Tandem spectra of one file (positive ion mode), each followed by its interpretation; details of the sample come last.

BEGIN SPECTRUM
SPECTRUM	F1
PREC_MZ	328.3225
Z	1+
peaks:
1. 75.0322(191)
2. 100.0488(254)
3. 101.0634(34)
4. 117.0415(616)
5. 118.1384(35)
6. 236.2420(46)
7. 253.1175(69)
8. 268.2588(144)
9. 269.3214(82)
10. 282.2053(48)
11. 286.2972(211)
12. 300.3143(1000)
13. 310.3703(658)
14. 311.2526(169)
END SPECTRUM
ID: Composition C20H42NO2+; not identified further. Some main peaks are unassigned, so the spectrum may be mixed. Elutes at 438 s.

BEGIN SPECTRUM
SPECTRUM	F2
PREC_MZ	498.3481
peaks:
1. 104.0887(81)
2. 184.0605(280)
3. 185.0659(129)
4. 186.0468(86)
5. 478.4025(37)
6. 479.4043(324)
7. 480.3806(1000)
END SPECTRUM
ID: Best ion formula, uncertain: C24H51NO7P+. What was isolated is the M+2 isotope of that ion. Elutes at 464 s.

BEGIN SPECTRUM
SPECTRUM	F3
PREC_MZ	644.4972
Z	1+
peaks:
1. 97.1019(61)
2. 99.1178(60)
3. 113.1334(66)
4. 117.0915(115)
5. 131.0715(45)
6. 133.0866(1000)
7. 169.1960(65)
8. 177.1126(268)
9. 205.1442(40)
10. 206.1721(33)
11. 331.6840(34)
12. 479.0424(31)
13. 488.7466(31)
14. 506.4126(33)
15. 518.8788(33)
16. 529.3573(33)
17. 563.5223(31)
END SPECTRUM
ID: Tentatively CCCCCCCCCCCCOCCOCCOCCOCCOCCOCCOCCOCCOCCOCCO or a related isomer (C32H66O11, [M+NH4]+). Likely class: Organooxygen compounds. Elutes at 432 s.
Structure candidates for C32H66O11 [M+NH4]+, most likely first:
- 67% CCCCCCCCCCCCOCCOCCOCCOCCOCCOCCOCCOCCOCCOCCO
- 33% none of these
Peak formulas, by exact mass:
- 205.1442: C10H21O4+
- 177.1126: C8H17O4+
- 169.1960: C12H25+
- 133.0866: C6H13O3+
- 131.0715: C6H11O3+
- 117.0915: C6H13O2+
- 113.1334: C8H17+
- 99.1178: C7H15+
- 97.1019: C7H13+

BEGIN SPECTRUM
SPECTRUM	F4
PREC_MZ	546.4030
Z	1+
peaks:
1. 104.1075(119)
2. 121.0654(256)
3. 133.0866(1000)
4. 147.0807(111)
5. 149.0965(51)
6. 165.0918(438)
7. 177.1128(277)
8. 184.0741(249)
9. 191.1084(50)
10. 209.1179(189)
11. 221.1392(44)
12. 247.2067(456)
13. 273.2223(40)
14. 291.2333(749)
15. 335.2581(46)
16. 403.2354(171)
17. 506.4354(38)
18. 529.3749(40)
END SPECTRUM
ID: Tentatively CCCCCCCCCc1ccc(OCCOCCOCCOCCOCCOCCOCCO)cc1 or a related isomer (C29H52O8, [M+NH4]+). Elutes at 446 s.
Structure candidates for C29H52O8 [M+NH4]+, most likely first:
- 21% CCCCCCCCCc1ccc(OCCOCCOCCOCCOCCOCCOCCO)cc1
- 17% CCCCCCC(C)(C)c1ccc(OCCOCCOCCOCCOCCOCCOCCO)cc1
- 62% none of these
Peak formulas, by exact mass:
- 529.3749: C29H53O8+
- 403.2354: C20H35O8+
- 291.2333: C19H31O2+
- 273.2223: C19H29O+
- 247.2067: C17H27O+
- 209.1179: C12H17O3+
- 191.1084: C12H15O2+
- 184.0741: C9H12O4+•
- 165.0918: C10H13O2+
- 149.0965: C10H13O+
- 147.0807: C10H11O+
- 121.0654: C8H9O+

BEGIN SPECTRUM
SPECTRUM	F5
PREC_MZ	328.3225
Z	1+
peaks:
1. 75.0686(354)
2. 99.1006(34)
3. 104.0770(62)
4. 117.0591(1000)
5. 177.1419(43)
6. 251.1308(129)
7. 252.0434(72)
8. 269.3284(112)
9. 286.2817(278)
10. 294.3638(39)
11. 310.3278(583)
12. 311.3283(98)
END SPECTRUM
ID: Best ion formula, uncertain: C20H42NO2+. Some main peaks are unassigned, so the spectrum may be mixed. Elutes at 459 s.

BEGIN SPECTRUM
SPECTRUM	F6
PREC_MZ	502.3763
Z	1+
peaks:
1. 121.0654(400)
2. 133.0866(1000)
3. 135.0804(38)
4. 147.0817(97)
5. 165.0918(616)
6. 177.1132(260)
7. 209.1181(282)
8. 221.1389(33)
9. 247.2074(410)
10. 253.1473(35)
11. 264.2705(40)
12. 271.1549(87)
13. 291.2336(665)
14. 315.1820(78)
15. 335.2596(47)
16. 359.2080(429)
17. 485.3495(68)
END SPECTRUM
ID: Tentatively CCCCCCCCCc1ccc(OCCOCCOCCOCCOCCOCCO)cc1 or a related isomer (C27H48O7, [M+NH4]+). Likely class: Benzene and substituted derivatives. Elutes at 430 s.
Structure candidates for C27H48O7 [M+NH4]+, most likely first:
- 37% CCCCCCCCCc1ccc(OCCOCCOCCOCCOCCOCCO)cc1
- 29% CCCCCCC(C)(C)c1ccc(OCCOCCOCCOCCOCCOCCO)cc1
- 4% CCC(C)CCC(CC)c1ccc(OCCOCCOCCOCCOCCOCCO)cc1
- 30% none of these
Peak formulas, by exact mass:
- 485.3495: C27H49O7+
- 359.2080: C18H31O7+
- 315.1820: C16H27O6+
- 271.1549: C14H23O5+
- 247.2074: C17H27O+
- 209.1181: C12H17O3+
- 165.0918: C10H13O2+
- 147.0817: C10H11O+
- 121.0654: C8H9O+

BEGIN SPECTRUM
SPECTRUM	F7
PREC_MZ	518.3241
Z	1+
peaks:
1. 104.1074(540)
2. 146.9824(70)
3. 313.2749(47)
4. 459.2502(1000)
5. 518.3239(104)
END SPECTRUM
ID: Likely the lipid LPC 16:0 (C24H50NO7P, [M+Na]+). Elutes at 462 s.
Peak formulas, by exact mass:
- 518.3239: C24H50NNaO7P+ (precursor)
- 459.2502: C21H41NaO7P+
- 313.2749: C19H37O3+
- 146.9824: C2H5NaO4P+
- 104.1074: C5H14NO+

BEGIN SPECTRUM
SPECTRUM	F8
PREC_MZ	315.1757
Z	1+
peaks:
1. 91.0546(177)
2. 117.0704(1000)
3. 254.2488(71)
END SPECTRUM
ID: Candidate ion formulas, none certain: C23H23O+, score 0.88. Assuming C23H23O+: main product ions: 117.0704 C9H9+, 91.0546 C7H7+. Elutes at 428 s.

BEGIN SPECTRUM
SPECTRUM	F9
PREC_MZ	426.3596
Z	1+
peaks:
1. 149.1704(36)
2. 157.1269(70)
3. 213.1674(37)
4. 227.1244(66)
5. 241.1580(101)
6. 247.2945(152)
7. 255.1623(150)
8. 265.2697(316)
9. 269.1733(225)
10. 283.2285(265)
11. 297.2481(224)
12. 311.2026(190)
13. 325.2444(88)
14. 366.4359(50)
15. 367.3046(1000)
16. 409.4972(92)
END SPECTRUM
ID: Best ion formula, uncertain: C25H48NO4+. This scan alone may not settle the call. Elutes at 459 s.

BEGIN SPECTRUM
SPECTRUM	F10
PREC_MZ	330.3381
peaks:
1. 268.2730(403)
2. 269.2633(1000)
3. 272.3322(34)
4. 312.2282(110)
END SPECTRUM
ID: Best ion formula, uncertain: C20H44NO2+. Some main peaks are unassigned, so the spectrum may be mixed. Elutes at 466 s.

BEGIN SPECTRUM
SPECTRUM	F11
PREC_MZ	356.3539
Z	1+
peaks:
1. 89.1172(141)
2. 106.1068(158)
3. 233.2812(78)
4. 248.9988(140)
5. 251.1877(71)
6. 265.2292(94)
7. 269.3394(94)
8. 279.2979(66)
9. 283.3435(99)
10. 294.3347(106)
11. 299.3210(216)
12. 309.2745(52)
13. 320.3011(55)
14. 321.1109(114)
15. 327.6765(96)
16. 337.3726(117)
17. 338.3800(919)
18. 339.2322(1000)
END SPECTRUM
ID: Best ion formula, uncertain: C22H46NO2+. Some main peaks are unassigned, so the spectrum may be mixed. Elutes at 464 s.

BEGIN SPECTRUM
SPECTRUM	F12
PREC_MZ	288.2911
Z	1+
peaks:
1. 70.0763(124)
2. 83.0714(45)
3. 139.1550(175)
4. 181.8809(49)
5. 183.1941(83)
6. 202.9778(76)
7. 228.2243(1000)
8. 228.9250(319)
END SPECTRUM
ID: Best ion formula, uncertain: C17H38NO2+. Some main peaks are unassigned, so the spectrum may be mixed. Elutes at 436 s.

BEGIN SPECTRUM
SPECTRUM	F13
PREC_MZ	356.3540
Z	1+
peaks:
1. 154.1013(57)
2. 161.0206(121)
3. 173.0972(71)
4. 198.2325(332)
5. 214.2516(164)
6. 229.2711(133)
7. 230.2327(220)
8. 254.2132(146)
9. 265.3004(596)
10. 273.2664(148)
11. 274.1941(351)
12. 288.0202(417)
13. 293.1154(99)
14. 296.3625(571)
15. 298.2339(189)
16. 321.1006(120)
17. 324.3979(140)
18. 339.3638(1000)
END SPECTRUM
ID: Composition C22H46NO2+; not identified further. This scan alone may not settle the call. Some main peaks are unassigned, so the spectrum may be mixed. Elutes at 431 s.

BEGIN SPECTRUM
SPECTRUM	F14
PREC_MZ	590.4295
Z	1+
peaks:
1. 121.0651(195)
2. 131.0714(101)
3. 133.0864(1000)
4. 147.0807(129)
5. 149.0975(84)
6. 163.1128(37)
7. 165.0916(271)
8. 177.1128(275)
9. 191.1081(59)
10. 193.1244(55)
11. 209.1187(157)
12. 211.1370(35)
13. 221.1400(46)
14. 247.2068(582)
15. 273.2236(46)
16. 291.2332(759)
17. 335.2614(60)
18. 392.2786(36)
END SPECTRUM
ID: Tentatively CCCCCCCCCc1ccc(OCCOCCOCCOCCOCCOCCOCCOCCO)cc1 or a related isomer (C31H56O9, [M+NH4]+). Elutes at 454 s.
Structure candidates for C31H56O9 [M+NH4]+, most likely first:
- 29% CCCCCCCCCc1ccc(OCCOCCOCCOCCOCCOCCOCCOCCO)cc1
- 4% CCC(C)CCC(CC)c1ccc(OCCOCCOCCOCCOCCOCCOCCOCCO)cc1
- 4% CCCCCCC(C)(C)c1ccc(OCCOCCOCCOCCOCCOCCOCCOCCO)cc1
- 3% CCCCC(CCCC)c1ccc(OCCOCCOCCOCCOCCOCCOCCOCCO)cc1
- 60% none of these
Peak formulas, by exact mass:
- 291.2332: C19H31O2+
- 247.2068: C17H27O+
- 209.1187: C12H17O3+
- 191.1081: C12H15O2+
- 165.0916: C10H13O2+
- 149.0975: C10H13O+
- 147.0807: C10H11O+
- 131.0714: C6H11O3+
- 121.0651: C8H9O+

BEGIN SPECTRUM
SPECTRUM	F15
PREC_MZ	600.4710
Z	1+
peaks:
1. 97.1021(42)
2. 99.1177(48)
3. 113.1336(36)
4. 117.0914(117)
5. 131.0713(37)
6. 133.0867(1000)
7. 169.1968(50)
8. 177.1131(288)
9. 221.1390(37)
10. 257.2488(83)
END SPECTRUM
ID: [M+NH4]+ of C30H62O10; probably Polidocanol, CCCCCCCCCCCCOCCOCCOCCOCCOCCOCCOCCOCCOCCO or a near isomer. Likely class: Organooxygen compounds. Elutes at 435 s.
Structure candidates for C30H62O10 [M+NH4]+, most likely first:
- 75% Polidocanol, CCCCCCCCCCCCOCCOCCOCCOCCOCCOCCOCCOCCOCCO
- 25% none of these
Peak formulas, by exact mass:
- 257.2488: C16H33O2+
- 177.1131: C8H17O4+
- 133.0867: C6H13O3+
- 117.0914: C6H13O2+
- 99.1177: C7H15+
- 97.1021: C7H13+

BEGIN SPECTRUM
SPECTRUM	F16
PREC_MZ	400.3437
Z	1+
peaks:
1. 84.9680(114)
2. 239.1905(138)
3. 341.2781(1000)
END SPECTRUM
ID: Best ion formula, uncertain: C23H46NO4+. Some main peaks are unassigned, so the spectrum may be mixed. Elutes at 443 s.

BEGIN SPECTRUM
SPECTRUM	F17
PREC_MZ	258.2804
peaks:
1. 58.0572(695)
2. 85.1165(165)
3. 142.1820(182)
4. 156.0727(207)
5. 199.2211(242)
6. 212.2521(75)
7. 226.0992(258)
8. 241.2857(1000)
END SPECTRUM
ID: Best ion formula, uncertain: C16H36NO+. This scan alone may not settle the call. Some main peaks are unassigned, so the spectrum may be mixed. Elutes at 452 s.

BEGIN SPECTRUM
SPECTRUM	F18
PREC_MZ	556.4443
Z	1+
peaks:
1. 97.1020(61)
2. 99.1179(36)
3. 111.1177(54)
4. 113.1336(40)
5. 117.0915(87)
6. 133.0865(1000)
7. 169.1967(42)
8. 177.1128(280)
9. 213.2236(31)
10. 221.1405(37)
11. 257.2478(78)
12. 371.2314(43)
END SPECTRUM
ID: [M+NH4]+ of C28H58O9; probably Octaethylene glycol monododecyl ether, CCCCCCCCCCCCOCCOCCOCCOCCOCCOCCOCCOCCO or a near isomer. Likely class: Organooxygen compounds. Elutes at 441 s.
Structure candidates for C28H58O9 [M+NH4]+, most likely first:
- 70% Octaethylene glycol monododecyl ether, CCCCCCCCCCCCOCCOCCOCCOCCOCCOCCOCCOCCO
- 30% none of these
Peak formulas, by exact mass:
- 257.2478: C16H33O2+
- 177.1128: C8H17O4+
- 169.1967: C12H25+
- 133.0865: C6H13O3+
- 117.0915: C6H13O2+
- 113.1336: C8H17+
- 111.1177: C8H15+
- 97.1020: C7H13+

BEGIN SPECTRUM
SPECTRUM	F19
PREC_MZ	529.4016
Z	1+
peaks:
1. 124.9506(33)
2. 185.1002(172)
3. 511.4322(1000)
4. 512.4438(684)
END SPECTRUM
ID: Best ion formula, uncertain: C32H53N2O4+. Some main peaks are unassigned, so the spectrum may be mixed. Elutes at 463 s.

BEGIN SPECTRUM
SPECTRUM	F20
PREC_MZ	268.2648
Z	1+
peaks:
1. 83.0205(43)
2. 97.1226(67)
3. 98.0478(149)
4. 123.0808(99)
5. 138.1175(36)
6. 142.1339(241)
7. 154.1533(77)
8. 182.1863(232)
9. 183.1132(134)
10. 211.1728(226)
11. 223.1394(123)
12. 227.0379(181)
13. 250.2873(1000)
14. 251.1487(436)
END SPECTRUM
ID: Best ion formula, uncertain: C17H34NO+. This scan alone may not settle the call. Some main peaks are unassigned, so the spectrum may be mixed. Elutes at 437 s.

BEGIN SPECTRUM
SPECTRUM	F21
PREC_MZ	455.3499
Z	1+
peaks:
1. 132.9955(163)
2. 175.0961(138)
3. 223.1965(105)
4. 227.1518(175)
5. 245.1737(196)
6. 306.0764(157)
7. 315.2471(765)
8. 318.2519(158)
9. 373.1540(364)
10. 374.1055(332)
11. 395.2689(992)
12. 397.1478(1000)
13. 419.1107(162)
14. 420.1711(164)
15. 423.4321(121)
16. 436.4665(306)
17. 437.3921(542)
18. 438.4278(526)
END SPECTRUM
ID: Best ion formula, uncertain: C25H47N2O5+. This scan alone may not settle the call. Some main peaks are unassigned, so the spectrum may be mixed. Elutes at 434 s.

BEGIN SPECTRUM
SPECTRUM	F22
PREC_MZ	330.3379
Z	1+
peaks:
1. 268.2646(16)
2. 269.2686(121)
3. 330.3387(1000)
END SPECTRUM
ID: Composition C20H44NO2+; not identified further. This scan alone may not settle the call. Elutes at 444 s.

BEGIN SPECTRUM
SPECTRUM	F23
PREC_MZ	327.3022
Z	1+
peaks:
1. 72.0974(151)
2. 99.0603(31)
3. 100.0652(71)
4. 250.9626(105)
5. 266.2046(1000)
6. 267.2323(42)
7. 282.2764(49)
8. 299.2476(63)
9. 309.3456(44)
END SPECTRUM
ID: Best ion formula, uncertain: C19H39N2O2+. This scan alone may not settle the call. Some main peaks are unassigned, so the spectrum may be mixed. Elutes at 427 s.

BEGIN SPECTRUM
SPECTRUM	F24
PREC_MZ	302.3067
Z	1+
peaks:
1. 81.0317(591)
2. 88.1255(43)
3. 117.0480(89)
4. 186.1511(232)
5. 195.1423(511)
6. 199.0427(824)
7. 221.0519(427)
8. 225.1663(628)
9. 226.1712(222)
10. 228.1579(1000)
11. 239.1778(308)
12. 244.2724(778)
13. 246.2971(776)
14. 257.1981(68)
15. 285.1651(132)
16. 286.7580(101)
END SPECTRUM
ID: Composition C18H40NO2+; not identified further. Some main peaks are unassigned, so the spectrum may be mixed. Elutes at 467 s.

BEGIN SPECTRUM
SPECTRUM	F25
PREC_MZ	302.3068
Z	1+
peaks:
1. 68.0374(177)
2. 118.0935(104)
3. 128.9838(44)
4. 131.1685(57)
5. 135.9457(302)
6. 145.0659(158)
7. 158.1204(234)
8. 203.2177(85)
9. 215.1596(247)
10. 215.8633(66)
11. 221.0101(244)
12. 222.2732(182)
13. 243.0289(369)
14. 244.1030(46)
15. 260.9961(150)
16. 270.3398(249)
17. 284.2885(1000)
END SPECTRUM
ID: Best ion formula, uncertain: C18H40NO2+. Some main peaks are unassigned, so the spectrum may be mixed. Elutes at 427 s.

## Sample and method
Organism: Homo sapiens
Instrument: LTQ Orbitrap Velos
Sample: material: cells; strain: HEK293T; time: 48 h; treatment: viral protein orf9c plasmid
Study: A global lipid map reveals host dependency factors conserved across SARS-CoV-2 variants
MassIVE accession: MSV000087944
